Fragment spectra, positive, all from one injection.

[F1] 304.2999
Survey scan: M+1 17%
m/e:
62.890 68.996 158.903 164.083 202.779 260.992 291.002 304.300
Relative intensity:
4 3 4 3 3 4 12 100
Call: Composition C21H38N+; not identified further. A better scan would help confirm this. Retention time: 3.9 min. Collision energy 21.

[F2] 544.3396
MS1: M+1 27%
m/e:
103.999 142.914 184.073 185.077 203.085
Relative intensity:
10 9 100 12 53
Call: Best ion formula, uncertain: C28H51NO7P+. Likely class: Glycerophospholipids. (p = 0.82). Retention time: 4.0 min. Collision energy 21.
Annotated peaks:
  203.085 C16H11+
  184.073 C5H15NO4P+
  103.999 C2H2NO4+

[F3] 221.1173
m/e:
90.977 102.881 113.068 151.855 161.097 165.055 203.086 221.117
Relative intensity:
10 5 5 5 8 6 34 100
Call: No annotation. The spectrum may be mixed. Retention time: 4.0 min. Collision energy 21.

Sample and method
Organism: Homo sapiens; human cytomegalovirus
MS platform: Thermo Orbitrap Exploris 240
Study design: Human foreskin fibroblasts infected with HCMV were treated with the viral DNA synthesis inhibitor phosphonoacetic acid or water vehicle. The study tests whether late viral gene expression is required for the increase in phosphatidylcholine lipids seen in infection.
Sample metadata: strain: primary human foreskin fibroblasts (HFF); dose: 100 ug/mL; treatment: HCMV infection with phosphonoacetic acid; time: 72 hours post infection; material: cultured primary fibroblast cells; method: positive mode, reversed phase C18
Project: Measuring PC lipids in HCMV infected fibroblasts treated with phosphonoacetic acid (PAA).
